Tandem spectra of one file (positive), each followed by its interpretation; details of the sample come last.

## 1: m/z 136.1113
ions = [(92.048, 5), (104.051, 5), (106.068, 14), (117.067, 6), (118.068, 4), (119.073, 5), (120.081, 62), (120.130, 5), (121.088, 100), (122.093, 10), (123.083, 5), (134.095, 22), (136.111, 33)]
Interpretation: Best ion formula, uncertain: C9H14N+. This scan alone may not settle the call. Observed at 616 s.
Annotated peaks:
  m/z 136.111 C9H14N+ (precursor)
  m/z 120.081 C8H10N+ loss of CH4
  m/z 92.048 C6H6N+ loss of C3H8

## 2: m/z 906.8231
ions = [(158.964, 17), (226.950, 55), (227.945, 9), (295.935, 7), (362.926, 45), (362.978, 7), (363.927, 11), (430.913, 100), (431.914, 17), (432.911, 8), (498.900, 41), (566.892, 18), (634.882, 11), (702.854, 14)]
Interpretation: Likely salt cluster ion: C13H13O26Na14+. Observed at 662 s.

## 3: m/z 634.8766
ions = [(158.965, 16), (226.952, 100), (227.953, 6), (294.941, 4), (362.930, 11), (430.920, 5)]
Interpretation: Reads as inorganic or metal-containing ion. Observed at 754 s.

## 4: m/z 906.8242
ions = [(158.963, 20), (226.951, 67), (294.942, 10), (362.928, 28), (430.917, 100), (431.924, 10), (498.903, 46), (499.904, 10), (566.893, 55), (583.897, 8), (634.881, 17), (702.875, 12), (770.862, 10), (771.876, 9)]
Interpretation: Likely salt cluster ion: C13H13O26Na14+. Observed at 695 s.

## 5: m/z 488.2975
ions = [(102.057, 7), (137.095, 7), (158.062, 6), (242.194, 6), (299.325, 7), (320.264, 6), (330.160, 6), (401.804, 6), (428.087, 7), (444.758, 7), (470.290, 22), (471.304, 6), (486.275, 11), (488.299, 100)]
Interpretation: Best ion formula, uncertain: C26H43NNaO6+. This scan alone may not settle the call. Observed at 284 s.

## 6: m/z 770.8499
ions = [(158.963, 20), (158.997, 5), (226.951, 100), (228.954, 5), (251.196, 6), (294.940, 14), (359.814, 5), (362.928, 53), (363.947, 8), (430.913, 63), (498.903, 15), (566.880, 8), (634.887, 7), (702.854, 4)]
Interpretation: Likely salt cluster ion: C11H7O18F6Na10+. Observed at 654 s.

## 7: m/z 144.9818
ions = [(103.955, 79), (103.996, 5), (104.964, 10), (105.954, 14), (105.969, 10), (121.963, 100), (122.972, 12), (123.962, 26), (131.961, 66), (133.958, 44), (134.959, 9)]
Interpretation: Reads as inorganic or metal-containing ion. Observed at 623 s.

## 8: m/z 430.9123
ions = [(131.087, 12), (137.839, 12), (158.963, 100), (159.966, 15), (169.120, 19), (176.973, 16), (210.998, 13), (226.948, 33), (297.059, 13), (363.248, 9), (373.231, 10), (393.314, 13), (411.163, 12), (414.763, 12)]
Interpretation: Reads as inorganic or metal-containing ion. This scan alone may not settle the call. Observed at 527 s.

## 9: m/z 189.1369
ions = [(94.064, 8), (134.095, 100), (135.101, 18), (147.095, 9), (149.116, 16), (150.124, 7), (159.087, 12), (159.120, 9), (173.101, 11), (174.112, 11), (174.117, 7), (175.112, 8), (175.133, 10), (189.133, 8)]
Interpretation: Best ion formula, uncertain: C12H17N2+. This scan alone may not settle the call. Observed at 603 s.
Annotated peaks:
  m/z 134.095 C9H12N+ loss of C3H5N
  m/z 94.064 C6H8N+ loss of C6H9N

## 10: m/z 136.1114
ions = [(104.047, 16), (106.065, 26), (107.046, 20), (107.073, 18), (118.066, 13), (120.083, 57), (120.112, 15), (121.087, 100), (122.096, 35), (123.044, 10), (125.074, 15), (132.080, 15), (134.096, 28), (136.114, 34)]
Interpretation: The ion is C9H14N+. Observed at 521 s.

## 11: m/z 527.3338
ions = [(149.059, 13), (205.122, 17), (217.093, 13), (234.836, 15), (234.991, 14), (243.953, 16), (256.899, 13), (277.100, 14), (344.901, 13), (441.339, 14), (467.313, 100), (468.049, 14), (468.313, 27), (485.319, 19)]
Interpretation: Best ion formula, uncertain: C30H48NaO6+. Observed at 412 s.

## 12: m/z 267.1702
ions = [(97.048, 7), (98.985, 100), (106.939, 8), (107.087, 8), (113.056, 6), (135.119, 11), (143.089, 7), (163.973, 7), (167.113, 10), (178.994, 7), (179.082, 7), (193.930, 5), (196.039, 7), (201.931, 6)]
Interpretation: Best ion formula, uncertain: C12H28O4P+. This scan alone may not settle the call. Observed at 374 s.
Annotated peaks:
  m/z 179.082 C7H16O3P+ loss of C5H12O
  m/z 98.985 H4O4P+

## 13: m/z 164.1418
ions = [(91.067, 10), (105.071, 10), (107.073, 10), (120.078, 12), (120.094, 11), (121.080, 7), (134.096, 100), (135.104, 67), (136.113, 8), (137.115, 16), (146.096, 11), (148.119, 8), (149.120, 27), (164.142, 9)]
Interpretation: Likely formula C11H17N ([M+H]+, ion C11H18N+). Observed at 767 s.
Chance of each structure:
  N-ethyl-N,2,6-trimethylaniline, CCN(C)c1c(C)cccc1C as [M+H]+, p=6%
  ethyl-dimethyl-(3-methylphenyl)azanium, CC[N+](C)(C)c1cccc(C)c1 as [M]+, p=4%
  none of these, p=90%
Annotated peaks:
  m/z 164.142 C11H18N+ (precursor)
  m/z 136.113 C9H14N+ loss of C2H4
  m/z 134.096 C9H12N+ loss of C2H6
  m/z 105.071 C8H9+ loss of C3H9N

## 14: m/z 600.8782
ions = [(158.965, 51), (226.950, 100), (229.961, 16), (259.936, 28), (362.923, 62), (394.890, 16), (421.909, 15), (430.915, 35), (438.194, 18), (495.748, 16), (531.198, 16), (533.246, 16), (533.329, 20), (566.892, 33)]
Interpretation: Reads as inorganic or metal-containing ion. This scan alone may not settle the call. Observed at 641 s.

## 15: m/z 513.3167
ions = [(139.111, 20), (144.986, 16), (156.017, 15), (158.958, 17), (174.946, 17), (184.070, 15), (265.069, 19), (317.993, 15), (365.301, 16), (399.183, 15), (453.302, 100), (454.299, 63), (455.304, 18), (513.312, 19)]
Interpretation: Best ion formula, uncertain: C29H46NaO6+. This scan alone may not settle the call. Observed at 399 s.

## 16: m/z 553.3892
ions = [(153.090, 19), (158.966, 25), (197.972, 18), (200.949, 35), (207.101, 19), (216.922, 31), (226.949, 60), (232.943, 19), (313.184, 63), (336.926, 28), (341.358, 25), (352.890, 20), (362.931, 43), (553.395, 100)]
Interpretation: Best ion formula, uncertain: C30H58NaO5S+. This scan alone may not settle the call. Some main peaks are unassigned, so the spectrum may be mixed. Observed at 615 s.

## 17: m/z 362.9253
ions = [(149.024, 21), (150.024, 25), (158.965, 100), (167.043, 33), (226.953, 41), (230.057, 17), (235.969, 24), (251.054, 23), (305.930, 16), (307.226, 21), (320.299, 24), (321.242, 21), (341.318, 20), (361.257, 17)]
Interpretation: Likely salt cluster ion: C5H5O10Na6+. This scan alone may not settle the call. Observed at 518 s.

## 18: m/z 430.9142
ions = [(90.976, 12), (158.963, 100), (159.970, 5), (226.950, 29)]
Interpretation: Reads as inorganic or metal-containing ion. Observed at 789 s.

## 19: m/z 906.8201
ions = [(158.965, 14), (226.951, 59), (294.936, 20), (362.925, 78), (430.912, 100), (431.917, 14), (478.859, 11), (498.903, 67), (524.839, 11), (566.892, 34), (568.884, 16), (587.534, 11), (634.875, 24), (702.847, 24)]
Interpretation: Likely salt cluster ion: C13H13O26Na14+. This scan alone may not settle the call. Observed at 597 s.

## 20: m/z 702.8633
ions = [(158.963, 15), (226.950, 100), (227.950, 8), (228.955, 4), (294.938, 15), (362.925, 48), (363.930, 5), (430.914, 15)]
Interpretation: Likely salt cluster ion: C7H14O21P2Na9+. This scan alone may not settle the call. Observed at 773 s.

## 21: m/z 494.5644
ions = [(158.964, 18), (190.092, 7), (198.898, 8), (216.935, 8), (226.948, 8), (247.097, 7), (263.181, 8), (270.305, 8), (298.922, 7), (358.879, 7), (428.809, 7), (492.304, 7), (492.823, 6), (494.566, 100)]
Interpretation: Best ion formula, uncertain: C34H72N+. This scan alone may not settle the call. Observed at 632 s.

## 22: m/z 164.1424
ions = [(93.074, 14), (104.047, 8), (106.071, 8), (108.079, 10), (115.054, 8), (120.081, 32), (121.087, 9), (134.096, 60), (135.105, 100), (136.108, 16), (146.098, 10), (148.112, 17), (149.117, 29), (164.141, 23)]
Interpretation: Likely formula C11H17N ([M+H]+, ion C11H18N+). This scan alone may not settle the call. Observed at 704 s.
Annotated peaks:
  m/z 164.141 C11H18N+ (precursor)
  m/z 148.112 C10H14N+ loss of CH4
  m/z 134.096 C9H12N+ loss of C2H6
  m/z 120.081 C8H10N+ loss of C3H8
  m/z 108.079 C7H10N+ loss of C4H8

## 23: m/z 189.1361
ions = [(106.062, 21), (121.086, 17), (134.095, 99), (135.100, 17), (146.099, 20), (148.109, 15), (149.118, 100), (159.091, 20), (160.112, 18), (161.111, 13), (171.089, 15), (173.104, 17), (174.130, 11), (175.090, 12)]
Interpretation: Likely formula C12H16N2 ([M+H]+, ion C12H17N2+). Observed at 732 s.
Annotated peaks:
  m/z 160.112 C11H14N+ loss of CH3N
  m/z 159.091 C10H11N2+ loss of C2H6
  m/z 134.095 C9H12N+ loss of C3H5N

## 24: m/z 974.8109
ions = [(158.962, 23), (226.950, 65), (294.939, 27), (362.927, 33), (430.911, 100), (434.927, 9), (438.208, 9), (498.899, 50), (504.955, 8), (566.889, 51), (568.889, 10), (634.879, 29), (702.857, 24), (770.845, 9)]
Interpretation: Best ion formula, uncertain: C63H108NO6+. This scan alone may not settle the call. Some main peaks are unassigned, so the spectrum may be mixed. Observed at 726 s.

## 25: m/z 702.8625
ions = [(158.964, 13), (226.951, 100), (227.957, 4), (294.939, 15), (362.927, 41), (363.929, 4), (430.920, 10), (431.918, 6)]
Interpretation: Likely salt cluster ion: C7H14O21P2Na9+. This scan alone may not settle the call. Observed at 642 s.

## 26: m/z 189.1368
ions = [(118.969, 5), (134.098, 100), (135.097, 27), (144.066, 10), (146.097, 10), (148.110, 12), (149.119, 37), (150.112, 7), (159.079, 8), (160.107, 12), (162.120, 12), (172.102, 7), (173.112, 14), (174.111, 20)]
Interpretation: Best ion formula, uncertain: C12H17N2+. This scan alone may not settle the call. Some main peaks are unassigned, so the spectrum may be mixed. Observed at 778 s.

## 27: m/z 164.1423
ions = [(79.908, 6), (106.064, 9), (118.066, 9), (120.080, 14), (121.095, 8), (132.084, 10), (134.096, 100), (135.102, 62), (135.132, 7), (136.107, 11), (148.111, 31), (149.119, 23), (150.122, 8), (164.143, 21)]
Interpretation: Likely formula C11H17N ([M+H]+, ion C11H18N+). This scan alone may not settle the call. Observed at 734 s.
Annotated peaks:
  m/z 164.143 C11H18N+ (precursor)
  m/z 148.111 C10H14N+ loss of CH4
  m/z 134.096 C9H12N+ loss of C2H6
  m/z 120.080 C8H10N+ loss of C3H8
  m/z 106.064 C7H8N+ loss of C4H10

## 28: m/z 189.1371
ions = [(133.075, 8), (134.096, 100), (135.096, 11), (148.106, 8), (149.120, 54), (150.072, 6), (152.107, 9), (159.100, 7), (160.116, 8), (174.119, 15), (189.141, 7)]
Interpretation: Best ion formula, uncertain: C12H17N2+. This scan alone may not settle the call. Observed at 635 s.
Annotated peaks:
  m/z 134.096 C9H12N+ loss of C3H5N
  m/z 133.075 C8H9N2+ loss of C4H8

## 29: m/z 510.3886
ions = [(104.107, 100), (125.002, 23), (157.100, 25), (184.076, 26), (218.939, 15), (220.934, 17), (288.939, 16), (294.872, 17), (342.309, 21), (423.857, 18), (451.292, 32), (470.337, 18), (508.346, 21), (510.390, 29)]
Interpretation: Best ion formula, uncertain: C26H57NO6P+. Some main peaks are unassigned, so the spectrum may be mixed. Observed at 419 s.

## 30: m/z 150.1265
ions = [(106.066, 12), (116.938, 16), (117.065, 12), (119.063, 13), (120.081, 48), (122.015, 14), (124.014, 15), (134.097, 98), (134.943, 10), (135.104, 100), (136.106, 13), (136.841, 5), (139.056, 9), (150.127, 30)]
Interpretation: Best ion formula, uncertain: C10H16N+. This scan alone may not settle the call. Observed at 98 s.
Annotated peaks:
  m/z 150.127 C10H16N+ (precursor)
  m/z 134.097 C9H12N+ loss of CH4
  m/z 120.081 C8H10N+ loss of C2H6
  m/z 106.066 C7H8N+ loss of C3H8

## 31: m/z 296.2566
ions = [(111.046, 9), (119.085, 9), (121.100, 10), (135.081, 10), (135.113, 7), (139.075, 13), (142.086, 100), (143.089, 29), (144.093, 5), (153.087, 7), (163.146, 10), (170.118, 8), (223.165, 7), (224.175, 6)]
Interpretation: Best ion formula, uncertain: C18H34NO2+. This scan alone may not settle the call. Observed at 432 s.
Annotated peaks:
  m/z 170.118 C9H16NO2+
  m/z 163.146 C12H19+
  m/z 142.086 C7H12NO2+
  m/z 139.075 C8H11O2+
  m/z 135.081 C9H11O+
  m/z 121.100 C9H13+
  m/z 119.085 C9H11+

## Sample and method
Source given for the study: Scleractinia
Mass spectrometer: maXis
Study design: Scrapings from autonomous reef monitoring structures (ARMS) deployed around Papua New Guinea along a known pH gradient were profiled by LC-MS. The study aims to relate the metabolomes of the reef communities to the pH gradient.
Preparation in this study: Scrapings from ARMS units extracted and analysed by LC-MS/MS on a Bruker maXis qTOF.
Method: maXis qTOF LC-MS
Setting: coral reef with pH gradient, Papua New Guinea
Material: ARMS unit scrapings
Data set: Papua New Guinea pH gradient ARMS
Tags: marine, coral, ARMS
